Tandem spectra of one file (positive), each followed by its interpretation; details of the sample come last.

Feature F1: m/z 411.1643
112.018;2  114.092;23 [C6H12NO+]  136.063;6  140.068;19  158.120;2 [C8H16NO2+]  162.042;2 [C6H4N5O+]  237.126;8  281.103;3  336.885;2  336.932;2  391.092;2  411.162;100 [precursor]
Call: Likely formula C16H22N6O7 ([M+H]+, ion C16H23N6O7+). A better scan would help confirm this. Estimated probability 0.73. Eluted at 1.7 min.

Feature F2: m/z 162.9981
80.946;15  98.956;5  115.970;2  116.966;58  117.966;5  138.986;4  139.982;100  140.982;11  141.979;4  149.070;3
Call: Reads as inorganic or metal-containing ion. Estimated probability 0.80. Eluted at 1.7 min.

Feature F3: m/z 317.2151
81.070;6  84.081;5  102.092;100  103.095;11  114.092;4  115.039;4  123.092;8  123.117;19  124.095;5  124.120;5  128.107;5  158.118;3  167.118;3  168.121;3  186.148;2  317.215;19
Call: Likely formula C16H29NO5 ([M+H]+, ion C16H30NO5+). What was isolated is the M+1 isotope of that ion. Estimated probability 0.81. Eluted at 1.7 min.

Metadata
Sample origin: Homo sapiens
MS platform: Q Exactive
Study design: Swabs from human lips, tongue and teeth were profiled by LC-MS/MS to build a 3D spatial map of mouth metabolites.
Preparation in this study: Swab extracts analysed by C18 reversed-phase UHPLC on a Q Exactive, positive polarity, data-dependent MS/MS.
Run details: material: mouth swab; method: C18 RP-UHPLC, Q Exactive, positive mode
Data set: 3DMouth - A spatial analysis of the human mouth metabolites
Tags: Human, Swab, Mouth, Teeth
